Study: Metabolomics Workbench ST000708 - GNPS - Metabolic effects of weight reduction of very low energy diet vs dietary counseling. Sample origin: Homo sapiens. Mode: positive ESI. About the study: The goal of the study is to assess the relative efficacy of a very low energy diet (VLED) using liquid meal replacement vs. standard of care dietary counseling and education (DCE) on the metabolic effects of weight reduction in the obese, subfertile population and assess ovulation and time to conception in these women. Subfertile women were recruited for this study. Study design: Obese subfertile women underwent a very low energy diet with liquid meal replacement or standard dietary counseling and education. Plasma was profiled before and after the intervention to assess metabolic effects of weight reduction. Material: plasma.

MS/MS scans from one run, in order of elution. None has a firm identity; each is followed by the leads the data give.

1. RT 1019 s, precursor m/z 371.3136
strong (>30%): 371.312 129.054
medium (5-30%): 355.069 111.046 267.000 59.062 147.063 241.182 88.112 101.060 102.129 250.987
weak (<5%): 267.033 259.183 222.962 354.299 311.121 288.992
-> Low-mass fragments fit 101.060 C5H9O2+, 88.112 C5H14N+.

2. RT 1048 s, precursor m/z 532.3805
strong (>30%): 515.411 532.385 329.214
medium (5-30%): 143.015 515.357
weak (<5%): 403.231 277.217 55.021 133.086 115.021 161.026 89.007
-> Tentative composition C28H54NO8+. Much of the strong signal is not assigned to this ion.

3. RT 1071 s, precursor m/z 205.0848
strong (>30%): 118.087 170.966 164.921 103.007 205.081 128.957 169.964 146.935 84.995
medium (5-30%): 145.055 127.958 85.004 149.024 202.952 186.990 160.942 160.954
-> Reads as calcium adduct ion (CaC6H17N2O3+). This scan alone may not settle the call. Estimated probability 0.69.

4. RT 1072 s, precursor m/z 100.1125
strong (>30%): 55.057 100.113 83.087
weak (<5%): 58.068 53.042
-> Ion formula C6H14N+; adduct and structure open.

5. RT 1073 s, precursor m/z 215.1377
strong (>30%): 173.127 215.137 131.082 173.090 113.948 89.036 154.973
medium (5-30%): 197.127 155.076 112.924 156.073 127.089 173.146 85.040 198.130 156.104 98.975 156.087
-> Precursor loses H2O to 197.127, C2H2O to 173.127, C3H6 to 173.090. Low-mass fragments fit 85.040 C3H5N2O+.

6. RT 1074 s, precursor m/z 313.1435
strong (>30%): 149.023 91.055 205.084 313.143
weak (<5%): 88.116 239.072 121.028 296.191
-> [M+H]+ of C19H20O4; probably Benzyl butyl phthalate, CCCCOC(=O)c1ccccc1C(=O)OCc1ccccc1 or a near isomer. Likely class: Benzene and substituted derivatives. Estimated probability 0.81.
Fragment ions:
- 91.055 C7H7+
- 149.023 C8H5O3+
- 313.143 C19H21O4+ (precursor)
Chance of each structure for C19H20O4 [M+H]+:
- Benzyl butyl phthalate, CCCCOC(=O)c1ccccc1C(=O)OCc1ccccc1: 45%
- other: 55%

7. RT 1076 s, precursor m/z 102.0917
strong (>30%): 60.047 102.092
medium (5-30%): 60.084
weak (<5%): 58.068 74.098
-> Tentative composition C5H12NO+.

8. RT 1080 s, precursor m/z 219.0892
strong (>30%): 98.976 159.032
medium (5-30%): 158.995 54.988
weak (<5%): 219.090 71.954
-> Reads as metal adduct ion. Estimated probability 0.71.

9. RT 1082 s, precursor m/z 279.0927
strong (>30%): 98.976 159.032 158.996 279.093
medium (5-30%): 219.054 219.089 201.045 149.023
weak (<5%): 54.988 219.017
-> Reads as metal adduct ion. Estimated probability 0.62.

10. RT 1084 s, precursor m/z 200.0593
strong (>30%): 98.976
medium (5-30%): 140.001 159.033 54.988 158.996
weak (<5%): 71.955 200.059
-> Reads as calcium adduct ion (CaC7H14NO3+). Estimated probability 0.58.

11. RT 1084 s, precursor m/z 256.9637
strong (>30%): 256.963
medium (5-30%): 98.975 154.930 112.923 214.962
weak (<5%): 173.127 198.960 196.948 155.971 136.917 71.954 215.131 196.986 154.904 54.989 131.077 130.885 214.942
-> Reads as inorganic or metal-containing ion. Estimated probability 0.80.

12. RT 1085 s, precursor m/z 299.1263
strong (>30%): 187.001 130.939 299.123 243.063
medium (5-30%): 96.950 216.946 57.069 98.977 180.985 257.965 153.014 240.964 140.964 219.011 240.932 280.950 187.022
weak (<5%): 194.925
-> Precursor loses C4H8 to 243.063. Low-mass fragments fit 57.069 C4H9+.

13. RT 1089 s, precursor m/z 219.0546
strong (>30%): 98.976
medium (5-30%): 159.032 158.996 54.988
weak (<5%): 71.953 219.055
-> Reads as metal adduct ion. Estimated probability 0.60.

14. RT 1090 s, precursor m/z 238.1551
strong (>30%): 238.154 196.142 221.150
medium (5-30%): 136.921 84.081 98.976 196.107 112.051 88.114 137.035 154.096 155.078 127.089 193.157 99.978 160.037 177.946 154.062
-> Precursor loses C3H6 to 196.107. Low-mass fragments fit 154.096 C7H12N3O+, 84.081 C5H10N+. Commonly read as 84.081 (lysine or pipecolate immonium), though other structures fit.

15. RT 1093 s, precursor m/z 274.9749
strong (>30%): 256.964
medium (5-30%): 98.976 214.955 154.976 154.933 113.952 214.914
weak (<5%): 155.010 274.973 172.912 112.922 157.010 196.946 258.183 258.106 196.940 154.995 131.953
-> Reads as inorganic or metal-containing ion. Estimated probability 0.80.

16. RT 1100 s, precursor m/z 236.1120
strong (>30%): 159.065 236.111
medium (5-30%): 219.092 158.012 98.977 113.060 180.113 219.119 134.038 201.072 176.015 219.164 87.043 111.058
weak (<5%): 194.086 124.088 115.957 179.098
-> [M+NH4]+ of C9H14O6; a weak lead is triacetin, CC(=O)OCC(COC(C)=O)OC(C)=O or something close to it. Likely class: Carboxylic acids and derivatives. Estimated probability 0.60.
Fragment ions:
- 87.043 C4H7O2+
- 113.060 C6H9O2+
- 159.065 C7H11O4+
- 236.111 C9H18NO6+ (precursor)
Chance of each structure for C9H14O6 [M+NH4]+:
- triacetin, CC(=O)OCC(COC(C)=O)OC(C)=O: 30%
- 1,1-diacetyloxypropan-2-yl acetate, CC(=O)OC(C)C(OC(C)=O)OC(C)=O: 11%
- 3,3-diacetyloxypropyl acetate, CC(=O)OCCC(OC(C)=O)OC(C)=O: 4%
- other: 55%

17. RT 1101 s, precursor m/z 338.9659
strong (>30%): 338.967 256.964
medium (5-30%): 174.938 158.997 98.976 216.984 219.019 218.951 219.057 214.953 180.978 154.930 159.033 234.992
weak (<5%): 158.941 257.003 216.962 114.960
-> Reads as inorganic or metal-containing ion. Estimated probability 0.80.

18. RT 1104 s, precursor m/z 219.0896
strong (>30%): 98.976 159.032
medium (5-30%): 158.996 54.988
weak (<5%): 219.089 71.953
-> Reads as metal adduct ion. Estimated probability 0.71.

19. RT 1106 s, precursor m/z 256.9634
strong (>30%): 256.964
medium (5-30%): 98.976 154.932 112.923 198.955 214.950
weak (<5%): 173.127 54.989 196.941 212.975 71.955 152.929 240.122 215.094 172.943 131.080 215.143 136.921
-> Reads as inorganic or metal-containing ion. Estimated probability 0.80.

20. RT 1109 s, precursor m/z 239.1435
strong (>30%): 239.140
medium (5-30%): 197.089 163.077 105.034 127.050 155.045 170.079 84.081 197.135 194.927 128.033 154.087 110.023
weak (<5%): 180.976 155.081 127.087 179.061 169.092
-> Unknown.

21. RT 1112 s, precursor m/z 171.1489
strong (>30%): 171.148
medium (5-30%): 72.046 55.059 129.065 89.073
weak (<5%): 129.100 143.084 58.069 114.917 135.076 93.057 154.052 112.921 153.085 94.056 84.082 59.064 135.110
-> Likely formula C9H18N2O ([M+H]+, ion C9H19N2O+).

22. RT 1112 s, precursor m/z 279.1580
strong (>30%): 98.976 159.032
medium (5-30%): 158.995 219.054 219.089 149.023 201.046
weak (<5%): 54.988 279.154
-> Reads as calcium adduct ion (CaC10H27N2O4+). Estimated probability 0.73.

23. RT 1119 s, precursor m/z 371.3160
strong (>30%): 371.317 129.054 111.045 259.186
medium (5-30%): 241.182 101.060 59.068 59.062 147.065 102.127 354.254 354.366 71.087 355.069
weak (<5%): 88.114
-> Tentative composition C22H43O4+. This scan alone may not settle the call.

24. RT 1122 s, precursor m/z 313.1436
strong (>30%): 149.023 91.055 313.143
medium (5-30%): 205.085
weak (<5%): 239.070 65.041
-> [M+H]+ of C19H20O4; probably Benzyl butyl phthalate, CCCCOC(=O)c1ccccc1C(=O)OCc1ccccc1 or a near isomer. Likely class: Benzene and substituted derivatives. Estimated probability 0.81.
Fragment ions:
- 91.055 C7H7+
- 149.023 C8H5O3+
- 205.085 C12H13O3+
- 313.143 C19H21O4+ (precursor)
Chance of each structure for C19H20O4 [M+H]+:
- Benzyl butyl phthalate, CCCCOC(=O)c1ccccc1C(=O)OCc1ccccc1: 45%
- other: 55%

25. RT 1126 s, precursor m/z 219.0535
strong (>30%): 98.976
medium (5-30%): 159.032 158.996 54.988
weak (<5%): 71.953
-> Reads as metal adduct ion. Estimated probability 0.60.
